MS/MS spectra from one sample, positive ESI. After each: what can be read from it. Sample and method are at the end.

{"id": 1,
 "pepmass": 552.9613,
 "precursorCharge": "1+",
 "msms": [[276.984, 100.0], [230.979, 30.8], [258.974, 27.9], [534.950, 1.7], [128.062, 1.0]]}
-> Likely inorganic or metal-containing ion. (p = 0.80). Retention time: 302 s.

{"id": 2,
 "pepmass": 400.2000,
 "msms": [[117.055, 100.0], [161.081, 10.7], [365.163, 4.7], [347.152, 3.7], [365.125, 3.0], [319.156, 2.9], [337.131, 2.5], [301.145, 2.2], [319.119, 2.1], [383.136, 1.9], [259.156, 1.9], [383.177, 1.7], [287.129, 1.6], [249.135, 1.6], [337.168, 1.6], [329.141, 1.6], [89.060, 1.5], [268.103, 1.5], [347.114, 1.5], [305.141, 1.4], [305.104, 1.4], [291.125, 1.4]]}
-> Formula candidates: C18H31N3O5P+ 0.26; C19H31ClN3O4+ 0.20. By mass alone: 161.081 C7H13O4+, 117.055 C5H9O3+. Retention time: 303 s.

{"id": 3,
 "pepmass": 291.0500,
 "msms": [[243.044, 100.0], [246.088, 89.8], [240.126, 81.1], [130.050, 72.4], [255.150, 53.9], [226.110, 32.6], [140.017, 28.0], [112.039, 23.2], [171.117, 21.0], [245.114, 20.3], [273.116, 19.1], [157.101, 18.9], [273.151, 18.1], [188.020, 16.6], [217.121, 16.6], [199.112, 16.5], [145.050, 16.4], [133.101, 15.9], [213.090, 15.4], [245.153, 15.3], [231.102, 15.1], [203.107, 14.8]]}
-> By mass alone: 130.050 C5H8NO3+, 112.039 C5H6NO2+. Retention time: 305 s.

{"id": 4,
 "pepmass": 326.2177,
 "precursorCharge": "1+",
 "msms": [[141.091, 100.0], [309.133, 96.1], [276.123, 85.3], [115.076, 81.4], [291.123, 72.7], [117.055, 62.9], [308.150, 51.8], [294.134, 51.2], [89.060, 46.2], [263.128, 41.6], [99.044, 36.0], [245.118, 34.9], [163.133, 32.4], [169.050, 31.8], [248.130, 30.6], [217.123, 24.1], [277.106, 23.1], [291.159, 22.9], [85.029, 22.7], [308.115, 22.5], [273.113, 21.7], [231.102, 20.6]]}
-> By mass alone: 163.133 C8H19O3+, 117.055 C5H9O3+, 115.076 C6H11O2+, 99.044 C5H7O2+, 89.060 C4H9O2+, 85.029 C4H5O2+. Retention time: 305 s.

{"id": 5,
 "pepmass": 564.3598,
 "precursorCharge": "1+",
 "msms": [[87.044, 100.0, "C4H7O2+"], [89.060, 42.0, "C4H9O2+ from *CCOCCO"], [133.086, 24.8, "C6H13O3+ from *CCOCCOCCO"], [113.060, 21.6, "C6H9O2+"], [131.071, 11.4, "C6H11O3+"], [95.049, 10.4, "C6H7O+"], [86.097, 9.1], [520.322, 7.8], [83.049, 6.9, "C5H7O+"], [121.065, 6.6, "C8H9O+"], [447.346, 3.9], [111.044, 3.9], [157.086, 3.8], [177.113, 3.7], [137.060, 3.6], [105.070, 3.6], [155.071, 3.4], [483.263, 3.4], [109.065, 3.3], [169.086, 3.3], [99.044, 3.3], [135.080, 3.2]]}
-> [M+NH4]+ of C24H50O13, probably dodecaethylene glycol, OCCOCCOCCOCCOCCOCCOCCOCCOCCOCCOCCOCCO. Likely class: Organooxygen compounds. (p = 0.82). Retention time: 306 s.
Chance of each structure for C24H50O13 [M+NH4]+: dodecaethylene glycol, OCCOCCOCCOCCOCCOCCOCCOCCOCCOCCOCCOCCO: 82% | none of these: 18%

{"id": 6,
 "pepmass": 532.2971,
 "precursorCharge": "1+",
 "msms": [[99.044, 100.0, "C5H7O2+"], [117.055, 84.4, "C5H9O3+"], [161.081, 11.6, "C7H13O4+"], [89.060, 3.2], [143.071, 2.8], [231.123, 2.3], [532.299, 2.1, "C22H46NO13+ precursor"], [133.086, 1.6], [249.134, 1.5], [205.107, 1.5], [497.260, 1.2]]}
-> [M+NH4]+ of C22H42O13; a weak lead is O=C(O)CCOCCOCCOCCOCCOCCOCCOCCOCCOCCC(=O)O or something close to it. Likely class: Carboxylic acids and derivatives. (p = 0.51). Retention time: 306 s.
Chance of each structure for C22H42O13 [M+NH4]+: O=C(O)CCOCCOCCOCCOCCOCCOCCOCCOCCOCCC(=O)O: 38% | O=C(CCOCCC(=O)OCCOCCOCCOCCO)OCCOCCOCCOCCO (in silico): 5% | none of these: 57%

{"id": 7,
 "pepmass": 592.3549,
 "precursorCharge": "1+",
 "msms": [[117.055, 100.0, "C5H9O3+"], [89.060, 40.8, "C4H9O2+ from *CCOCCO"], [133.086, 26.7, "C6H13O3+ from *CCOCCOCCO"], [161.081, 11.8, "C7H13O4+"], [177.113, 7.7, "C8H17O4+ from *CCOCCOCCOCCO"], [87.044, 6.6, "C4H7O2+"], [117.091, 2.2], [575.328, 2.0], [131.071, 1.7], [249.133, 1.6], [447.348, 1.5], [86.096, 1.3], [107.070, 1.3], [175.097, 1.3], [221.139, 1.2]]}
-> [M+NH4]+ of C25H50O14, probably COC(=O)COCCOCCOCCOCCOCCOCCOCCOCCOCCOCCOCCO. Likely class: Carboxylic acids and derivatives. (p = 0.74). Retention time: 307 s.
Chance of each structure for C25H50O14 [M+NH4]+: COC(=O)COCCOCCOCCOCCOCCOCCOCCOCCOCCOCCOCCO: 74% | none of these: 26%

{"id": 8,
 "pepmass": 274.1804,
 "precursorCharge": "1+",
 "msms": [[274.180, 100.0, "C17H24NO2+ precursor"], [257.139, 10.6], [239.128, 7.8], [146.097, 6.8, "C10H12N+"], [99.044, 5.9, "C5H7O2+"], [193.123, 5.1, "C12H17O2+"], [85.029, 4.4, "C4H5O2+"], [256.170, 4.2, "C17H22NO+"], [221.118, 4.0], [113.060, 3.5, "C6H9O2+"], [196.043, 3.5], [211.133, 2.3], [179.107, 2.2, "C11H15O2+"], [197.118, 2.1], [161.096, 2.0, "C11H13O+"], [238.159, 2.0, "C17H20N+"], [212.144, 1.9, "C15H18N+"], [111.080, 1.9, "C7H11O+"], [133.101, 1.9, "C10H13+"], [214.161, 1.6], [111.044, 1.6, "C6H7O2+"], [200.143, 1.6, "C14H18N+"]]}
-> Ion C17H24NO2+, likely [M+H]+ of C17H23NO2; structure open. (p = 0.84). Retention time: 307 s.

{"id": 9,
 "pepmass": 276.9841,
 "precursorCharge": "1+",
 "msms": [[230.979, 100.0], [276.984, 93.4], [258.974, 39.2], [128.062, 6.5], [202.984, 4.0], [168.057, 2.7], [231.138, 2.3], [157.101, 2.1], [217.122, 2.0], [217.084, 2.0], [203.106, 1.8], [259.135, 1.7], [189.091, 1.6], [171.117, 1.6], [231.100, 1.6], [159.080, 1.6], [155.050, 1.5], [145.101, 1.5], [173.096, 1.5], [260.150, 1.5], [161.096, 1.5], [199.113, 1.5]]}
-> Likely inorganic or metal-containing ion. (p = 0.80). Retention time: 308 s.

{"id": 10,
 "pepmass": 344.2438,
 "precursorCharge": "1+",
 "msms": [[344.244, 100.0, "C18H34NO5+ precursor"], [85.029, 77.8, "C4H5O2+"], [309.133, 37.1], [123.117, 36.3, "C9H15+"], [143.034, 33.3, "C6H7O4+"], [81.070, 27.2, "C6H9+"], [327.144, 21.6], [285.169, 19.5, "C15H25O5+"], [263.128, 19.2], [281.138, 18.6], [291.123, 18.2], [99.044, 16.0, "C5H7O2+"], [267.159, 15.0, "C15H23O4+"], [189.124, 14.9], [171.149, 14.8], [249.113, 14.7], [147.117, 14.2, "C11H15+"], [95.086, 14.0, "C7H11+"], [295.118, 13.0], [231.102, 11.6], [245.118, 11.6], [267.123, 11.5]]}
-> Best ion formula, uncertain: C18H34NO5+. (p = 0.88). Retention time: 310 s.

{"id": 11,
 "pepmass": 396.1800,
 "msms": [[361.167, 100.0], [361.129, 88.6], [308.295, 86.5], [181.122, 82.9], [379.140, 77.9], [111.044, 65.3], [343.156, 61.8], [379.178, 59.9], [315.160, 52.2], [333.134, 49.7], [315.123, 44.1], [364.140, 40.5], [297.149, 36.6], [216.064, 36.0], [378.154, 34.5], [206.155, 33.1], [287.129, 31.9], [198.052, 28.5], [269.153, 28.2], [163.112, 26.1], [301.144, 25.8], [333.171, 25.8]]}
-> By mass alone: 163.112 C11H15O+, 111.044 C6H7O2+. Retention time: 312 s.

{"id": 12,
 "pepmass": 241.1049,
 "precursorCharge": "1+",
 "msms": [[167.071, 100.0, "C9H11O3+"], [241.105, 63.9, "C10H18NaO5+ precursor"], [107.049, 46.1, "C7H7O+"], [181.122, 29.0], [191.107, 20.3], [181.087, 19.1, "C10H13O3+"], [135.081, 18.4, "C9H11O+"], [163.076, 17.6, "C10H11O2+"], [113.060, 17.2, "C6H9O2+"], [149.096, 16.6, "C10H13O+"], [107.086, 16.2, "C8H11+"], [163.112, 15.9], [195.102, 15.8], [123.081, 14.4, "C8H11O+"], [223.133, 14.3], [121.065, 14.0, "C8H9O+"], [177.091, 13.3], [93.070, 12.8, "C7H9+"], [121.101, 12.6, "C9H13+"], [109.065, 12.5, "C7H9O+"], [209.081, 12.1], [145.101, 11.3]]}
-> Ion C10H18NaO5+, likely [M+Na]+ of C10H18O5; structure open. (p = 0.87). Retention time: 312 s.

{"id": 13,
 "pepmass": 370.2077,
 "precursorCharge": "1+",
 "msms": [[99.044, 100.0, "C5H7O2+"], [117.055, 71.5, "C5H9O3+"], [87.044, 25.9, "C4H7O2+"], [131.070, 13.6, "C6H11O3+"], [161.081, 6.0, "C7H13O4+"], [370.207, 2.9, "C15H32NO9+ precursor"], [175.097, 2.1], [339.165, 1.8], [321.155, 1.7], [115.076, 1.1], [103.075, 1.1]]}
-> [M+NH4]+ of C15H28O9; a weak lead is COC(=O)CCOCCOCCOCCOCCOCCC(=O)O or something close to it. Likely class: Carboxylic acids and derivatives. (p = 0.51). Retention time: 312 s.
Chance of each structure for C15H28O9 [M+NH4]+: COC(=O)CCOCCOCCOCCOCCOCCC(=O)O: 36% | COC(=O)CCOCCOCCOCCOCCOCC(=O)OC: 16% | none of these: 48%

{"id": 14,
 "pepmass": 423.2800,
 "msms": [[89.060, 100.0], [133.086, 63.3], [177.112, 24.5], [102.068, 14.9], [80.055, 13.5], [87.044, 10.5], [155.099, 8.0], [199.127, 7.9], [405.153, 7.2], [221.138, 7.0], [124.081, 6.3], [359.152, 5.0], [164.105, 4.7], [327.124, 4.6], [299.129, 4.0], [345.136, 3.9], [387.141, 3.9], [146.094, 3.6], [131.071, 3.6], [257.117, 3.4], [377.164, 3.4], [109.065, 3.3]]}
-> By mass alone: 133.086 C6H13O3+, 89.060 C4H9O2+, 87.044 C4H7O2+. Retention time: 312 s.

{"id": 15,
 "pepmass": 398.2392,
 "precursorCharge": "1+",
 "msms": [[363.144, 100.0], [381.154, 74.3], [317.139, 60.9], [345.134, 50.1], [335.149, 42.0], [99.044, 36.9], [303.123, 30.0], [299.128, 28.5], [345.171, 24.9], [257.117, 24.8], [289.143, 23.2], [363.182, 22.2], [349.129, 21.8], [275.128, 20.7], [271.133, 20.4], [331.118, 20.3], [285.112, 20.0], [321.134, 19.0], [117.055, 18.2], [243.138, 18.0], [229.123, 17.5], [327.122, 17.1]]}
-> By mass alone: 117.055 C5H9O3+, 99.044 C5H7O2+. Retention time: 313 s.

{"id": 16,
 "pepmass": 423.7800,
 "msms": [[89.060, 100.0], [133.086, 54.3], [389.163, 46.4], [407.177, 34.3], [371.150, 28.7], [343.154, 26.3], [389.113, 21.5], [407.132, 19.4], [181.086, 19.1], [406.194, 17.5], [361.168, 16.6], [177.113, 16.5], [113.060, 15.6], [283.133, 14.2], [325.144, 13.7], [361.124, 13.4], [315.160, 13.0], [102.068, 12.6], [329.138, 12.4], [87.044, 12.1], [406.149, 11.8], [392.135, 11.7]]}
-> By mass alone: 133.086 C6H13O3+, 113.060 C6H9O2+, 89.060 C4H9O2+, 87.044 C4H7O2+. Retention time: 313 s.

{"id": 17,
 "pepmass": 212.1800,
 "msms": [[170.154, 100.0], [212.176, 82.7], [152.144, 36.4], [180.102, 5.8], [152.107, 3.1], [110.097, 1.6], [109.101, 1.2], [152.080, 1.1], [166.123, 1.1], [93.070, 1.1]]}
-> Unknown. Retention time: 314 s.

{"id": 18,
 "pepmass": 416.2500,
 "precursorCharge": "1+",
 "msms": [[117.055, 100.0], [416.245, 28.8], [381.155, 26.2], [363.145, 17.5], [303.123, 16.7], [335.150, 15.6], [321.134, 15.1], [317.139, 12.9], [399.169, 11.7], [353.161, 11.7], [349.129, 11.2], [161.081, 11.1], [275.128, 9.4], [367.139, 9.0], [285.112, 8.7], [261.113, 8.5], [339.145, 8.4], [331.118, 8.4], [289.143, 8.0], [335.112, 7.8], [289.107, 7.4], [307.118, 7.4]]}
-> [M+NH4]+ of C17H34O10; a weak lead is COC(=O)COCCOCCOCCOCCOCCOCCOCCO or something close to it. Retention time: 314 s.

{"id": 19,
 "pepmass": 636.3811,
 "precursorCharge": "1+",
 "msms": [[117.055, 100.0, "C5H9O3+"], [89.060, 39.9, "C4H9O2+ from *CCOCCO"], [133.086, 27.1, "C6H13O3+ from *CCOCCOCCO"], [161.081, 11.6, "C7H13O4+"], [177.112, 7.2, "C8H17O4+ from *CCOCCOCCOCCO"], [87.044, 6.1, "C4H7O2+"], [117.091, 2.2], [131.071, 1.6], [619.359, 1.4], [249.133, 1.3], [636.375, 1.3, "C27H58NO15+ precursor"], [175.097, 1.2], [324.123, 1.0]]}
-> [M+NH4]+ of C27H54O15, probably COC(=O)COCCOCCOCCOCCOCCOCCOCCOCCOCCOCCOCCOCCO. Likely class: Carboxylic acids and derivatives. (p = 0.74). Retention time: 315 s.
Chance of each structure for C27H54O15 [M+NH4]+: COC(=O)COCCOCCOCCOCCOCCOCCOCCOCCOCCOCCOCCOCCO: 74% | O=C(O)CCOCCOCCOCCOCCOCCOCCOCCOCCOCCOCCOCCOCCO: 6% | none of these: 20%

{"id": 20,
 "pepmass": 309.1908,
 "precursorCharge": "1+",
 "msms": [[115.076, 100.0, "C6H11O2+"], [89.060, 75.5, "C4H9O2+"], [127.076, 36.4, "C7H11O2+"], [133.086, 31.8, "C6H13O3+"], [149.060, 13.0, "C9H9O2+"], [177.112, 13.0, "C8H17O4+"], [277.165, 8.6, "C13H25O6+"], [97.101, 8.5, "C7H13+"], [291.123, 8.0], [101.060, 7.7, "C5H9O2+"], [231.102, 7.3], [83.049, 6.9, "C5H7O+"], [203.106, 6.9], [264.123, 6.5], [245.117, 6.0], [189.091, 5.8], [157.101, 5.4, "C12H13+"], [161.096, 5.3, "C11H13O+"], [291.160, 5.2], [217.122, 5.2], [204.102, 5.1], [195.123, 4.9, "C8H19O5+"]]}
-> Best ion formula, uncertain: C14H29O7+. This ion alone may not settle the call. (p = 0.87). Retention time: 316 s.

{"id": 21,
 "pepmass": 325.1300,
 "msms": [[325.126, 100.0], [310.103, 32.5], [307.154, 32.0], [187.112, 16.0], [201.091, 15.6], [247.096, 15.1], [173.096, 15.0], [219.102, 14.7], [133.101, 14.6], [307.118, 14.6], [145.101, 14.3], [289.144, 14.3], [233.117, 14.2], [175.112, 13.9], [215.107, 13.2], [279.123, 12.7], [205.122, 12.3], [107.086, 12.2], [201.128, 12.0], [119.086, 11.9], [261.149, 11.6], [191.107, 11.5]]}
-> Likely calcium adduct ion: CaC13H26O5Na+. (p = 0.56). Retention time: 317 s.

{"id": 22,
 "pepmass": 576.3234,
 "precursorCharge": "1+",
 "msms": [[99.044, 100.0, "C5H7O2+"], [117.055, 95.3, "C5H9O3+"], [89.060, 47.2, "C4H9O2+"], [133.086, 26.6, "C6H13O3+"], [127.076, 14.1, "C7H11O2+"], [161.081, 13.3, "C7H13O4+"], [87.044, 9.2, "C4H7O2+"], [177.113, 6.7, "C8H17O4+"], [541.328, 4.9], [143.070, 3.9], [231.123, 3.1], [101.060, 2.9], [131.071, 2.3], [576.329, 2.3, "C24H50NO14+ precursor"], [117.091, 2.0], [447.347, 2.0], [249.133, 1.8], [83.049, 1.7], [214.192, 1.6], [175.098, 1.5], [205.107, 1.4], [115.076, 1.2]]}
-> Ion C24H50NO14+, likely [M+NH4]+ of C24H46O14; structure open. (p = 0.78). Retention time: 317 s.
Chance of each structure for C24H46O14 [M+NH4]+: O=C(O)CCOCCOCCOCCOCCOCCOCCOCCOCCOCCOCCC(=O)O: 37% | none of these: 63%

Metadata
Source given for the study: environmental samples
MS platform: Q Exactive
Preparation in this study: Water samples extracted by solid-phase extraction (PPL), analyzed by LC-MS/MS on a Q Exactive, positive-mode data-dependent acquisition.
Setting: coral reef, Moorea
Extract: solid-phase extraction (PPL)
Material: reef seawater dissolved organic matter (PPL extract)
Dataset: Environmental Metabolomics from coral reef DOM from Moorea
